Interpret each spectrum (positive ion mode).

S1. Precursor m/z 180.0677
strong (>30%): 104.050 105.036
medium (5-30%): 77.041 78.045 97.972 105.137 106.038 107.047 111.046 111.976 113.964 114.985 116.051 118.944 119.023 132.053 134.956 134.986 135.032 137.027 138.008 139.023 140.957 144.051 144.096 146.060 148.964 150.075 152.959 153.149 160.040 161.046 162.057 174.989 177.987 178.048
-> Best ion formula, uncertain: C9H10NO3+. Some main peaks are unassigned, so the spectrum may be mixed. tR 1.5 min.

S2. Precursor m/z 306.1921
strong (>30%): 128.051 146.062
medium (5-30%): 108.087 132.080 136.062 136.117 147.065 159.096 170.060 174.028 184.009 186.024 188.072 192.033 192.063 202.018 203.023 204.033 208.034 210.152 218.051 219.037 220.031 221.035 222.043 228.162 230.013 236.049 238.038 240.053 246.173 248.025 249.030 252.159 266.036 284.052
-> Mass differences fit C2H4O2 to 246.173. No confident formula. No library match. tR 2.5 min.

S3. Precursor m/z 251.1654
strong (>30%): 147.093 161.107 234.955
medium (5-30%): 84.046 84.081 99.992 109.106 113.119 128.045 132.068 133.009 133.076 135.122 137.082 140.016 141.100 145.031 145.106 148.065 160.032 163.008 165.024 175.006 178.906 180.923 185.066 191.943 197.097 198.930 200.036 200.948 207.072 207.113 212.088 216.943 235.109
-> Small ions: 84.081 C5H10N+. No confident formula. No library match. tR 3.1 min.

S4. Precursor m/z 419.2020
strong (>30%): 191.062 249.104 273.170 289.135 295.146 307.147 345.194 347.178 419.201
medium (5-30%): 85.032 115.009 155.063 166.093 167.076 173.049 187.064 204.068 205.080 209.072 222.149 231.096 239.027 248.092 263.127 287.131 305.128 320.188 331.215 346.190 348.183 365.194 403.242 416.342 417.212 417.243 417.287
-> Tentative formulas, best first: C22H31N2O4S+ 0.11. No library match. tR 4.3 min.

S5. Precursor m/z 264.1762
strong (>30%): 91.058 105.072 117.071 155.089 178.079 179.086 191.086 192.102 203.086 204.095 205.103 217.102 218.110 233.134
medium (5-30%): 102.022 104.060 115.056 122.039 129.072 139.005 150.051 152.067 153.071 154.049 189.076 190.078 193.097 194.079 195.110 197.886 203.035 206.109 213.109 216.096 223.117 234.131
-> Likely Nortriptyline, CNCCC=C1c2ccccc2CCc2ccccc21 (C19H21N, [M+H]+). Class: Dibenzocycloheptenes. Estimated probability 0.72. tR 4.6 min.
Ranked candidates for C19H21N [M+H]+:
  Nortriptyline, CNCCC=C1c2ccccc2CCc2ccccc21 (0.72)
  CNCCC=C1C=CC2=C(CCC=C2)c2ccccc21 (0.09)
  none of these (0.19)
Annotated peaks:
  105.072 C8H9+
  115.056 C9H7+
  117.071 C9H9+
  129.072 C10H9+
  153.071 C12H9+
  179.086 C14H11+ (C5H11N lost)
  191.086 C15H11+ (C4H11N lost)
  205.103 C16H13+ (*C=C1c2ccccc2CCc2ccccc21)
  233.134 C18H17+ (CH5N lost)
  234.131 C17H16N+ (C2H6 lost)

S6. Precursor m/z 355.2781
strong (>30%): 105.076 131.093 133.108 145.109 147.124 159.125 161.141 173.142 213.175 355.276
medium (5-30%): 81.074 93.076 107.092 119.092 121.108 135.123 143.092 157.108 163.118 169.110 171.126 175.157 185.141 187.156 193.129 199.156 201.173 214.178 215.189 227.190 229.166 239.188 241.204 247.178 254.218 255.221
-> Small ions: 161.141 C6H17N4O+. No confident formula. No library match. tR 4.8 min.

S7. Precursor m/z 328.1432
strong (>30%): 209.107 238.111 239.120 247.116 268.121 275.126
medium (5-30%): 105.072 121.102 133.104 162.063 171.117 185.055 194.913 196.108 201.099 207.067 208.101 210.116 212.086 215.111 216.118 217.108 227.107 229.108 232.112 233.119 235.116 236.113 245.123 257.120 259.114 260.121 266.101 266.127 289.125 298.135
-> Mass differences fit CH2O to 298.135, C2H4O2 to 268.121. No confident formula. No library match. tR 5.2 min.

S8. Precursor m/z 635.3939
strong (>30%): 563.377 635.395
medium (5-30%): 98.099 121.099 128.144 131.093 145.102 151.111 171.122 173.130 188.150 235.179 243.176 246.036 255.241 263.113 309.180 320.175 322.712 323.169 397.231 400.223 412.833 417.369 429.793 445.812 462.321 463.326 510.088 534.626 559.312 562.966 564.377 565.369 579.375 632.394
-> Small ions: 128.144 C8H18N+, 98.099 C6H12N+. No confident formula. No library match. tR 5.6 min.

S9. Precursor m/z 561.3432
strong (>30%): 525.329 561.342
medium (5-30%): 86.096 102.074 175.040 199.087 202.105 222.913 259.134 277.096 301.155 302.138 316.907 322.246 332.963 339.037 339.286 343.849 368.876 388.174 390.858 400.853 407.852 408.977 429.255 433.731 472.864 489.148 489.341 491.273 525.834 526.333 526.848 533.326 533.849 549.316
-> Mass differences fit 2 H2O to 525.329. Small ions: 86.096 C5H12N+. Commonly read as 86.096 (leucine or isoleucine immonium), though other structures fit. No confident formula. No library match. tR 7.5 min.

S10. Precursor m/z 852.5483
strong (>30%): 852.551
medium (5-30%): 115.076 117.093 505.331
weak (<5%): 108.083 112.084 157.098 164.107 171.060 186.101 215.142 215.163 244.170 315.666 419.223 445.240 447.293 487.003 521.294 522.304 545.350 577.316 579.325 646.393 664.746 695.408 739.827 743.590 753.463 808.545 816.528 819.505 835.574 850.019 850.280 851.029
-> Mass differences fit 2 H2O to 816.528. Small ions: 108.083 C7H10N+. No confident formula. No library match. tR 9.0 min.

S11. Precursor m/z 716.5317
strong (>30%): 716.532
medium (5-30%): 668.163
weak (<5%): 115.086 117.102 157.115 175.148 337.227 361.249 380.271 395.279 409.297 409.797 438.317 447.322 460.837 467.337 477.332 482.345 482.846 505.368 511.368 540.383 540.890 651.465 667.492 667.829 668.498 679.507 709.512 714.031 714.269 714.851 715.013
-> Small ions: 117.102 C5H13N2O+, 115.086 C5H11N2O+. No confident formula. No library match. tR 10.8 min.

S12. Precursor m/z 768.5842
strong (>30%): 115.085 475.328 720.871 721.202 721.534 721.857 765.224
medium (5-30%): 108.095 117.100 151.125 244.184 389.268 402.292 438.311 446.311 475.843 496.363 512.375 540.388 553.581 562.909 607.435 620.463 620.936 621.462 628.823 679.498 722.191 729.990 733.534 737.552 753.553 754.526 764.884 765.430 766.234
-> Mass differences fit CH5N to 737.552. Small ions: 151.125 C9H15N2+. No confident formula. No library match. tR 11.3 min.

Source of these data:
Sample origin: Mus musculus
Instrument: maXis
Sample: time: day after treatment: d8; material: feces; treatment stage: Post-treatment; treatment: drinking water only (control); method: C18 reverse phase, positive ESI LC-MS/MS
Keywords: Metabolomics
Accession: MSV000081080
